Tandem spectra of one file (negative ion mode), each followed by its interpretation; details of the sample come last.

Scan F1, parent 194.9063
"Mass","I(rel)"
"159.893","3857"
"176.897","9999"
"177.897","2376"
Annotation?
Reads as inorganic or metal-containing ion. Confidence 0.80. Retention 0.2 min.

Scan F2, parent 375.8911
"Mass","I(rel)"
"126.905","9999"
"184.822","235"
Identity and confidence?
Reads as inorganic or metal-containing ion. A better scan would help confirm this. Confidence 0.78. Retention 0.5 min.

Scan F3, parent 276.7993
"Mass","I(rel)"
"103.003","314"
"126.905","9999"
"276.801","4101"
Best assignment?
Reads as inorganic or metal-containing ion. A better scan would help confirm this. Confidence 0.78. Retention 0.5 min.

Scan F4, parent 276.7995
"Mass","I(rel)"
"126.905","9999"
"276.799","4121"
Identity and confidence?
Reads as inorganic or metal-containing ion. A better scan would help confirm this. Confidence 0.78. Retention 0.5 min.

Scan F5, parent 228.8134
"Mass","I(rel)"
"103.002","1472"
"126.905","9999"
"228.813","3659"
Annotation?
Reads as inorganic or metal-containing ion. A better scan would help confirm this. Confidence 0.78. Retention 0.5 min.

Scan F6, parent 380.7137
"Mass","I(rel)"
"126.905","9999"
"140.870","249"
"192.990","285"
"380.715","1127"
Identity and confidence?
Reads as inorganic or metal-containing ion. A better scan would help confirm this. Confidence 0.78. Retention 0.5 min.

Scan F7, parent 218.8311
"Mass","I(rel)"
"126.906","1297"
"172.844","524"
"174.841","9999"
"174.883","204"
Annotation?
Reads as inorganic or metal-containing ion. Confidence 0.80. Retention 0.5 min.

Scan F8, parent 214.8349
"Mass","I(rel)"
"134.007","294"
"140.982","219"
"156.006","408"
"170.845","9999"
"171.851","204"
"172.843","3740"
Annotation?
Likely Dibromoacetic acid, O=C(O)C(Br)Br (C2H2Br2O2, [M-H]-). Confidence 0.81. Retention 0.5 min.
Structure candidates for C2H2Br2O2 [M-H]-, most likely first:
  Dibromoacetic acid, O=C(O)C(Br)Br 81%
  not listed 19%
Peak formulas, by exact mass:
  170.845 = CHBr2- (CO2 lost)

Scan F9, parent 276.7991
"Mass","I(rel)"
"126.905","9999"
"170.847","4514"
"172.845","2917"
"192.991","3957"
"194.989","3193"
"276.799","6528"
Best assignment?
Reads as inorganic or metal-containing ion. A better scan would help confirm this. Confidence 0.78. Retention 0.5 min.

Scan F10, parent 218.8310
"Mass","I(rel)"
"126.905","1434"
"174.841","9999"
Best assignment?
Reads as inorganic or metal-containing ion. Confidence 0.80. Retention 0.5 min.

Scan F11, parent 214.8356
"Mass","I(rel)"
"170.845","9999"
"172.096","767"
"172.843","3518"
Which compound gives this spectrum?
Ion C2HBr2O2-, likely [M-H]- of C2H2Br2O2; structure open. Confidence 0.83. Retention 0.6 min.
Structure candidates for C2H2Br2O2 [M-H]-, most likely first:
  Dibromoacetic acid, O=C(O)C(Br)Br 48%
  not listed 52%
Peak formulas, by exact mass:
  170.845 = CHBr2- (CO2 lost)

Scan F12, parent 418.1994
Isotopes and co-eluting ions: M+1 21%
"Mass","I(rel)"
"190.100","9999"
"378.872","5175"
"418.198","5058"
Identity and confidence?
Best ion formula, uncertain: C22H24N7O2-. A better scan would help confirm this. Confidence 0.79. Retention 5.2 min.

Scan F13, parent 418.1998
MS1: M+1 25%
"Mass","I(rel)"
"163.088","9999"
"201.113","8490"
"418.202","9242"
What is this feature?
Best ion formula, uncertain: C22H24N7O2-. Confidence 0.80. Retention 5.2 min.
Structure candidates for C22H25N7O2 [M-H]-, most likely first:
  Cn1cc(-c2[nH]c3cc(NC(=O)C(N)C4CCCCC4)cc4c3c2C=NNC4=O)cn1 11%
  not listed 89%
Peak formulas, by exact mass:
  163.088 = C9H11N2O-
  418.202 = C22H24N7O2- precursor

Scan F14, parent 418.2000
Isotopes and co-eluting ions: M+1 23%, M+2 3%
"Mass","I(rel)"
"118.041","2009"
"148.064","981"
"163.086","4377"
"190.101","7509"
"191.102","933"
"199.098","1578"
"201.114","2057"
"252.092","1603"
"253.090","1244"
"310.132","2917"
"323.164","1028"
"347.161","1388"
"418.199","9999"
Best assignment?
Ion C22H24N7O2-, likely [M-H]- of C22H25N7O2; structure open. Confidence 0.74. Retention 5.4 min.
Peak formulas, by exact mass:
  118.041 = C6H4N3-
  148.064 = C6H6N5-
  163.086 = C7H9N5-•
  190.101 = C12H14O2-•
  199.098 = C11H11N4-
  201.114 = C11H13N4-
  310.132 = C16H16N5O2-
  323.164 = C19H21N3O2-•
  347.161 = C19H19N6O- (C3H5NO lost)
  418.199 = C22H24N7O2- precursor

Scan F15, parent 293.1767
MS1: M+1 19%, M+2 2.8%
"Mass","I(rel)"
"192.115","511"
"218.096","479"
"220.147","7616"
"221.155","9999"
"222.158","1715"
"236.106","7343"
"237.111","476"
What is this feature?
[M-H]- of C17H26O4; a weak lead is CC(C)(C)C1=CC(O)(CCC(=O)O)C=C(C(C)(C)C)C1=O or something close to it. Confidence 0.51. Retention 5.5 min.
Structure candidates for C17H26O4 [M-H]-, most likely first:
  CC(C)(C)C1=CC(O)(CCC(=O)O)C=C(C(C)(C)C)C1=O 44%
  2-(3,5-ditert-butyl-4-hydroxyphenoxy)propanoic acid, CC(Oc1cc(C(C)(C)C)c(O)c(C(C)(C)C)c1)C(=O)O 10%
  not listed 46%
Peak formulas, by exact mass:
  220.147 = C14H20O2-•
  221.155 = C14H21O2- (C3H4O2 lost)
  236.106 = C13H16O4-•

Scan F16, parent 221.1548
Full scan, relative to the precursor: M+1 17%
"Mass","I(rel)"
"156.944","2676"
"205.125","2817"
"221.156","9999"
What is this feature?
Composition C14H21O2-; not identified further. A better scan would help confirm this. Retention 5.5 min.

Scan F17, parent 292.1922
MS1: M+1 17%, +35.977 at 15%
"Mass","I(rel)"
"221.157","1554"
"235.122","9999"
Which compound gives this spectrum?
Ion C17H26NO3-, likely [M-H]- of C17H27NO3; structure open. A better scan would help confirm this. Confidence 0.91. Retention 6.3 min.
Peak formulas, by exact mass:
  235.122 = C13H17NO3-•

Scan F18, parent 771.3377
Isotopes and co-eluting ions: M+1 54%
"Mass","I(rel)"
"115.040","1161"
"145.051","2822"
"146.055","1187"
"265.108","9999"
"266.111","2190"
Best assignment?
Unassigned. Retention 6.6 min.

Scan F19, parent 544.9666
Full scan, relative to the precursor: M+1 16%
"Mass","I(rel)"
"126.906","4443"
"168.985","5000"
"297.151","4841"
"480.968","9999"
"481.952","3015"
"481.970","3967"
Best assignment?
Reads as inorganic or metal-containing ion. A better scan would help confirm this. Confidence 0.78. Retention 6.6 min.

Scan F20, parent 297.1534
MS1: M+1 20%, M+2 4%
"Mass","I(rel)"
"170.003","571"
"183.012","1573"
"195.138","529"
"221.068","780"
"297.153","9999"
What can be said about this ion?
Best ion formula, uncertain: C16H25O3S-. Confidence 0.56. Retention 6.7 min.
Structure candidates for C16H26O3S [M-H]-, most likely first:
  4-(7-methylnonyl)benzenesulfonic acid, CCC(C)CCCCCCc1ccc(S(=O)(=O)O)cc1 28%
  4-decylbenzenesulfonic acid, CCCCCCCCCCc1ccc(S(=O)(=O)O)cc1 5%
  not listed 67%
Peak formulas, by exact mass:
  183.012 = C8H7O3S-
  195.138 = C12H19O2-
  297.153 = C16H25O3S- precursor

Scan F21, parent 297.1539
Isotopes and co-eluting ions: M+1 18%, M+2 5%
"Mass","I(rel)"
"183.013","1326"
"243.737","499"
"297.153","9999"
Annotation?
Ion C16H25O3S-, likely [M-H]- of C16H26O3S; structure open. A better scan would help confirm this. Confidence 0.93. Retention 6.7 min.
Structure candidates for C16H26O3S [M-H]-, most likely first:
  4-decan-3-ylbenzenesulfonic acid, CCCCCCCC(CC)c1ccc(S(=O)(=O)O)cc1 17%
  4-decan-2-ylbenzenesulfonic acid, CCCCCCCCC(C)c1ccc(S(=O)(=O)O)cc1 6%
  4-decylbenzenesulfonic acid, CCCCCCCCCCc1ccc(S(=O)(=O)O)cc1 4%
  4-decan-5-ylbenzenesulfonic acid, CCCCCC(CCCC)c1ccc(S(=O)(=O)O)cc1 4%
  C10-LAS, CCCCCCC(CCC)c1ccc(S(=O)(=O)O)cc1 3%
  not listed 66%
Peak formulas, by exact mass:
  183.013 = C8H7O3S-
  297.153 = C16H25O3S- precursor

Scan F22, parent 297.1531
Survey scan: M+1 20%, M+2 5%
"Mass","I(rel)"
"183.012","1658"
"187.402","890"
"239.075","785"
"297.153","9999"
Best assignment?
Ion C16H25O3S-, likely [M-H]- of C16H26O3S; structure open. A better scan would help confirm this. Confidence 0.92. Retention 6.7 min.
Structure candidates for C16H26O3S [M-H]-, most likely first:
  4-decan-5-ylbenzenesulfonic acid, CCCCCC(CCCC)c1ccc(S(=O)(=O)O)cc1 12%
  4-decan-3-ylbenzenesulfonic acid, CCCCCCCC(CC)c1ccc(S(=O)(=O)O)cc1 4%
  C10-LAS, CCCCCCC(CCC)c1ccc(S(=O)(=O)O)cc1 3%
  not listed 81%
Peak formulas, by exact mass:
  183.012 = C8H7O3S-
  239.075 = C12H15O3S- (C4H10 lost)
  297.153 = C16H25O3S- precursor

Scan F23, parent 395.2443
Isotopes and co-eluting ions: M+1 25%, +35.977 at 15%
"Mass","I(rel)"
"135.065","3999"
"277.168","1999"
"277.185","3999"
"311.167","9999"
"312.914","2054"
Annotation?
Best ion formula, uncertain: C22H35O6-. A better scan would help confirm this. Retention 6.8 min.

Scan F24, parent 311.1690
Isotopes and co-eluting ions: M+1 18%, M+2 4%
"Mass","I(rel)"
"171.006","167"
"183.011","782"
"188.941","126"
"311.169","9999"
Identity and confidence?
Ion C17H27O3S-, likely [M-H]- of C17H28O3S; structure open. Confidence 0.82. Retention 6.9 min.
Structure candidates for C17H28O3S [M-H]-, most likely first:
  C11-LAS, CCCCCCC(CCCC)c1ccc(S(=O)(=O)O)cc1 29%
  4-undecan-3-ylbenzenesulfonic acid, CCCCCCCCC(CC)c1ccc(S(=O)(=O)O)cc1 10%
  4-undecylbenzenesulfonic acid, CCCCCCCCCCCc1ccc(S(=O)(=O)O)cc1 5%
  not listed 56%
Peak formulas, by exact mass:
  183.011 = C8H7O3S-
  311.169 = C17H27O3S- precursor

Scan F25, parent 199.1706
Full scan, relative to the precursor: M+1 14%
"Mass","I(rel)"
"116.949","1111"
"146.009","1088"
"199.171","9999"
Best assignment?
Composition C12H23O2-; not identified further. A better scan would help confirm this. Retention 7.0 min.

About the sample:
Sample origin: Asparagopsis taxiformis
Acquired on: Bruker timsTOF
Sampling year: 2021
Time: Winter
Material: gametophyte thalli
Sample metadata: site: Shikmona; temp: 20
Study: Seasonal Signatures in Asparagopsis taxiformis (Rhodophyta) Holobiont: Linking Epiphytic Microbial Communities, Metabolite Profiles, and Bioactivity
